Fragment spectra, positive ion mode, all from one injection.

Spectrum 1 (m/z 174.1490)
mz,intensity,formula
69.070,165,C5H9+
93.070,88,C7H9+
100.112,115,C6H14N+
106.992,202,
121.101,98,C9H13+
125.003,287,
156.102,483,
156.138,999,C9H18NO+
158.003,92,
174.149,458,C9H20NO2+ precursor
Annotation?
Ion C9H20NO2+, likely [M+H]+ of C9H19NO2; structure open. Estimated probability 0.90. Elutes at 2.0 min.
Chance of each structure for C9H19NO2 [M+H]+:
9-aminononanoic acid, NCCCCCCCCC(=O)O 0.18
something else 0.82

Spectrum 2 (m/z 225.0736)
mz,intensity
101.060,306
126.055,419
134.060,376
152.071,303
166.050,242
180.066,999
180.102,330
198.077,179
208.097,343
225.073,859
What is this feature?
Ion formula probably C9H14NaO5+. This ion alone may not settle the call. Much of the strong signal is not assigned to this ion. Elutes at 2.0 min.

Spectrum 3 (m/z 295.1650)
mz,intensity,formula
72.081,201,C4H10N+
84.081,62,C5H10N+
96.044,575,C5H6NO+
98.060,64,C5H8NO+
116.071,210,C5H10NO2+
118.086,64,C5H12NO2+
136.076,456,C8H10NO+
137.079,72,
150.077,67,
295.165,999,C15H23N2O4+ precursor
What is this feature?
[M+H]+ of C15H22N2O4; probably H-Tyr-Leu-OH, CC(C)CC(NC(=O)C(N)Cc1ccc(O)cc1)C(=O)O or a near isomer. Likely class: Carboxylic acids and derivatives. Estimated probability 0.85. Elutes at 2.0 min.
Chance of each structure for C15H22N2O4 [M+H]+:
H-Tyr-Ile-OH, CCC(C)C(NC(=O)C(N)Cc1ccc(O)cc1)C(=O)O 0.11
H-Tyr-Leu-OH, CC(C)CC(NC(=O)C(N)Cc1ccc(O)cc1)C(=O)O 0.10
something else 0.79

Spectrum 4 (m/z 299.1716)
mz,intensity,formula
70.065,254,C4H8N+
86.096,168,C5H12N+
87.044,74,C4H7O2+
89.060,252,C4H9O2+
116.071,313,C5H10NO2+
133.086,151,C6H13O3+
164.107,151,C10H14NO+
240.123,75,C12H18NO4+
283.175,86,
299.172,999,C13H23N4O4+ precursor
Identity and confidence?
Ion formula probably C13H23N4O4+. This spectrum alone may not be enough to confirm it. Estimated probability 0.72. Elutes at 2.0 min.
Chance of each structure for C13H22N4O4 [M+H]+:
CCCC(=O)NC(CCCN=C1NC(=O)C(C)N1)C(=O)O (in silico) 0.11
something else 0.89

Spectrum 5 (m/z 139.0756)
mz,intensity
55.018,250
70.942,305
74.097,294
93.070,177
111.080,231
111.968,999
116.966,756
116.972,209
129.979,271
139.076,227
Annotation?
Composition C8H11O2+; not identified further. May be an in-source fragment. Much of the strong signal is not assigned to this ion. Elutes at 2.0 min.

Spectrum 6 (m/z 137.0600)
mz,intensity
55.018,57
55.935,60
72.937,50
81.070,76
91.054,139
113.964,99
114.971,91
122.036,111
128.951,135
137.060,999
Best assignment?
Ion C8H9O2+, likely [M+H]+ of C8H8O2; structure open. Elutes at 2.0 min.

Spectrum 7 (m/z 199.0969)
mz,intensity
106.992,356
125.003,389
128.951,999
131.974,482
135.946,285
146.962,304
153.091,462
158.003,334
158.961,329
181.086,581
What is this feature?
Ion C10H15O4+, likely [M+H]+ of C10H14O4; structure open. Much of the strong signal is not assigned to this ion. Elutes at 2.1 min.

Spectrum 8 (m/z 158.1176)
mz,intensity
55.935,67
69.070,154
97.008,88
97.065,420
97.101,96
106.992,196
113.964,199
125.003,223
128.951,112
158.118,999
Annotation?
Composition C8H16NO2+; not identified further. Elutes at 2.1 min.

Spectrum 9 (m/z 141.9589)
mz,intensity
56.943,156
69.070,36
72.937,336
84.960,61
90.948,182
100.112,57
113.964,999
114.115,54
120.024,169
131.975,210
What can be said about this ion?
Likely inorganic or metal-containing ion. Estimated probability 0.80. Elutes at 2.1 min.

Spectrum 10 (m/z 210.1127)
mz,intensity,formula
81.034,718,C5H5O+
99.044,401,C5H7O2+
114.055,287,C5H8NO2+
142.050,301,C6H8NO3+
149.060,287,C9H9O2+
150.092,999,C9H12NO+
168.102,248,C9H14NO2+
176.071,288,C10H10NO2+
194.082,373,C10H12NO3+
210.113,310,C11H16NO3+ precursor
Which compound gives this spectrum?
Composition C11H16NO3+; not identified further. A better scan would help confirm this. Estimated probability 0.97. Elutes at 2.1 min.

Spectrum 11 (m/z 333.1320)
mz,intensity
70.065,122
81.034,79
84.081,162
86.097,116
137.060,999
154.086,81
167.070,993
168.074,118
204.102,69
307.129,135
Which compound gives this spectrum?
Possibly a dimer of the ion at 167.070. Fragments with one fitting formula: 154.086 C8H12NO2+, 86.097 C5H12N+, 84.081 C5H10N+, 81.034 C5H5O+, 70.065 C4H8N+. Possible markers: 84.081 (lysine or pipecolate immonium). Elutes at 2.2 min.

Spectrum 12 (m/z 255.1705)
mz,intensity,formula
84.081,41,C5H10N+
86.096,65,C5H12N+
126.055,39,C6H8NO2+
193.086,47,
196.076,57,
210.112,52,C11H16NO3+
219.149,202,C13H19N2O+
237.160,182,C13H21N2O2+
239.092,59,
255.170,999,C13H23N2O3+ precursor
What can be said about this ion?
Ion formula probably C13H23N2O3+. A better scan would help confirm this. Estimated probability 0.83. Elutes at 2.2 min.

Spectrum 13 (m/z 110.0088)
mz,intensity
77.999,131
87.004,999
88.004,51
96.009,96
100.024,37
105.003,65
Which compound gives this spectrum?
Probably not a sample metabolite as such: magnesium adduct ion, MgC3H4NO2+. Estimated probability 0.94. Elutes at 2.2 min.

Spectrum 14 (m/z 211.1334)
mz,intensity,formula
71.049,163,C4H7O+
95.049,250,C6H7O+
99.044,999,C5H7O2+
109.065,270,C7H9O+
135.081,444,C9H11O+
149.060,165,C9H9O2+
166.086,137,
167.070,222,C9H11O3+
169.122,210,C10H17O2+
194.081,181,
What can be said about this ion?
Ion C12H19O3+, likely [M+H]+ of C12H18O3; structure open. Estimated probability 0.86. Elutes at 2.2 min.

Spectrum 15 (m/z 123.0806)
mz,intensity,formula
67.055,224,C5H7+
70.013,228,
79.018,740,C5H3O+
79.054,338,C6H7+
81.070,224,C6H9+
88.023,274,
95.049,260,C6H7O+
95.086,463,C7H11+
100.024,204,
123.081,999,C8H11O+ precursor
Annotation?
Ion C8H11O+, likely [M+H]+ of C8H10O; structure open. Estimated probability 0.85. Elutes at 2.2 min.

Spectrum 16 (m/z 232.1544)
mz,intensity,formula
111.081,416,C7H11O+
139.076,999,C8H11O2+
147.044,195,
157.086,177,C8H13O3+
158.097,310,
159.100,147,
161.060,374,
179.107,178,C11H15O2+
188.071,205,
191.034,160,
What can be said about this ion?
Ion C11H22NO4+, likely [M+NH4]+ of C11H18O4; structure open. Estimated probability 0.81. Elutes at 2.2 min.

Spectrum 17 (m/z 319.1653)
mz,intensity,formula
55.055,25,C4H7+
86.097,33,C5H12N+
101.060,21,C5H9O2+
119.060,24,C7H7N2+
143.118,33,C7H15N2O+
203.093,23,
219.113,205,C12H15N2O2+
220.117,24,
229.097,28,C13H13N2O2+
319.165,999,C17H23N2O4+ precursor
What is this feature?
Ion formula probably C17H23N2O4+. Estimated probability 0.50. Elutes at 2.2 min.
Chance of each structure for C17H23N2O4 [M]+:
O=C(O)CCCCn1c[n+](CCCCC(=O)O)c2ccccc21 (in silico) 0.15
something else 0.85

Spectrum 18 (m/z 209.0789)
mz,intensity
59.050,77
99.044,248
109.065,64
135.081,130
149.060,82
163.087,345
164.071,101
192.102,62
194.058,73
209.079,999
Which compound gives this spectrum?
Fragments with one fitting formula: 109.065 C7H9O+, 99.044 C5H7O2+, 59.050 C3H7O+. Elutes at 2.2 min.

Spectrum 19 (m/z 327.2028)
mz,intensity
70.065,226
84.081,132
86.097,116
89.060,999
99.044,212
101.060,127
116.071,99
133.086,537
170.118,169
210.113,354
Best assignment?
Formula candidates: C15H27N4O4+ (score 0.50, explains 97%). Top candidate: [M+H]+ of C15H26N4O4. Under C15H27N4O4+: main product ions: 210.113 C11H16NO3+, 170.118 C9H16NO2+, 116.071 C5H10NO2+, 101.060 C5H9O2+, 99.044 C5H7O2+, 86.097 C5H12N+, 84.081 C5H10N+, 70.065 C4H8N+. Elutes at 2.2 min.

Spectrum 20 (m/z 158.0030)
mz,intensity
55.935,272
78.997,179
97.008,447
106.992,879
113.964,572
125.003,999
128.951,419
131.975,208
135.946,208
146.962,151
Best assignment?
Probably not a sample metabolite as such: iron adduct ion, FeC5H10O2+. A better scan would help confirm this. Estimated probability 0.95. Elutes at 2.3 min.

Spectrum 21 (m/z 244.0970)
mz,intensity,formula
86.096,907,
95.049,73,C6H7O+
96.044,534,C5H6NO+
99.044,118,C5H7O2+
103.054,354,C8H7+
107.049,220,C7H7O+
131.049,455,C9H7O+
135.081,70,C9H11O+
211.133,93,
244.097,999,C14H14NO3+ precursor
What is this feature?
Ion formula probably C14H14NO3+. Estimated probability 0.67. Elutes at 2.3 min.
Chance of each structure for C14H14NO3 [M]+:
2-(3-hydroxypyridin-1-ium-1-yl)-3-phenylpropanoate, O=C(O)C(Cc1ccccc1)[n+]1cccc(O)c1 0.38
something else 0.62

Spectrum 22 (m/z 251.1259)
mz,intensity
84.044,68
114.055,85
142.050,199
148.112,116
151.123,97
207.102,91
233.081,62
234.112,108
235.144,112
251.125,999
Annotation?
Fragments with one fitting formula: 148.112 C10H14N+, 114.055 C5H8NO2+, 84.044 C4H6NO+. Possible markers: 84.044 (glutamate or glutamine fragment). Elutes at 2.3 min.

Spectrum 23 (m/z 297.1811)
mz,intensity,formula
80.050,104,C5H6N+
101.060,50,C5H9O2+
180.102,999,C10H14NO2+
181.105,121,
297.181,87,C15H25N2O4+ precursor
Identity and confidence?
Ion formula probably C15H25N2O4+. This ion alone may not settle the call. Estimated probability 0.77. Elutes at 2.3 min.

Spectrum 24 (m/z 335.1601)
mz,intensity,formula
55.055,43,C4H7+
81.034,14,C5H5O+
84.081,16,C5H10N+
86.096,15,C5H12N+
101.060,45,C5H9O2+
121.065,13,C8H9O+
135.055,31,C7H7N2O+
235.108,300,C12H15N2O3+
236.111,46,
335.160,999,C17H23N2O5+ precursor
Best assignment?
Composition C17H23N2O5+; not identified further. A better scan would help confirm this. Estimated probability 0.94. Elutes at 2.3 min.

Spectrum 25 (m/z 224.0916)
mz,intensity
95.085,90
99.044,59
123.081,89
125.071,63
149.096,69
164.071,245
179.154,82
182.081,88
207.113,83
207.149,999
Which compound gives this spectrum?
Ion C11H14NO4+, likely [M+H]+ of C11H13NO4; structure open. Much of the strong signal is not assigned to this ion. Elutes at 2.4 min.

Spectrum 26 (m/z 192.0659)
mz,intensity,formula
59.050,30,
146.060,999,C9H8NO+
147.064,101,
170.973,50,
192.066,126,C10H10NO3+ precursor
What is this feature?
[M+H]+ of C10H9NO3; best candidate, uncertain: 5-hydroxyindole-3-acetic acid, O=C(O)Cc1c[nH]c2ccc(O)cc12. Likely class: Indoles and derivatives. Estimated probability 0.56. Elutes at 2.4 min.
Chance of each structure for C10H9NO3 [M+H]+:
5-hydroxyindole-3-acetic acid, O=C(O)Cc1c[nH]c2ccc(O)cc12 0.56
(2-oxo-2,3-dihydro-1H-indol-3-yl)acetic acid, O=C(O)CC1C(O)=Nc2ccccc21 0.07
something else 0.37

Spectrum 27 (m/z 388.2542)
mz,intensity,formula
87.044,43,C4H7O2+
89.060,999,C4H9O2+ (piece *CCOCCO)
90.063,47,
133.086,593,C6H13O3+ (piece *CCOCCOCCO)
134.089,37,
177.112,116,C8H17O4+ (piece *CCOCCOCCOCCO)
371.227,142,C16H35O9+
Identity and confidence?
[M+NH4]+ of C16H34O9, probably Octaethylene glycol, OCCOCCOCCOCCOCCOCCOCCOCCO. Likely class: Organooxygen compounds. Estimated probability 0.90. Elutes at 2.4 min.
Chance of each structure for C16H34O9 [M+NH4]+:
Octaethylene glycol, OCCOCCOCCOCCOCCOCCOCCOCCO 0.90
something else 0.10

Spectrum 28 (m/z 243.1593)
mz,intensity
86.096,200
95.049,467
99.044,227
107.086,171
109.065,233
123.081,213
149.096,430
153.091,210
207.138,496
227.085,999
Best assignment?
Precursor loses 2 H2O to 207.138. Fragments with one fitting formula: 123.081 C8H11O+, 109.065 C7H9O+, 107.086 C8H11+, 95.049 C6H7O+, 86.096 C5H12N+. Possible markers: 86.096 (leucine or isoleucine immonium). Elutes at 2.4 min.

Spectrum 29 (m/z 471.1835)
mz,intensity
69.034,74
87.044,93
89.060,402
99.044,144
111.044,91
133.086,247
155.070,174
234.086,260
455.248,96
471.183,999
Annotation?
Fragments with one fitting formula: 133.086 C6H13O3+, 111.044 C6H7O2+, 99.044 C5H7O2+, 89.060 C4H9O2+, 87.044 C4H7O2+, 69.034 C4H5O+. Possible markers: 133.086 (polyethylene glycol unit), 89.060 (polyethylene glycol unit). Elutes at 2.4 min.

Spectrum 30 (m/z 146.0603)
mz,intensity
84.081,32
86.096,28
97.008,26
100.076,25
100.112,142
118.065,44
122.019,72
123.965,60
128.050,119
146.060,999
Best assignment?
Composition C9H8NO+; not identified further. A better scan would help confirm this. Elutes at 2.4 min.

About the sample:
Species: Homo sapiens
Instrument: Q Exactive
Sample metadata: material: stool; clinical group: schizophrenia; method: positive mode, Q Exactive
Dataset: Schizophrenia and aging study
Tags: Metabolomics, Stool, LC/MS
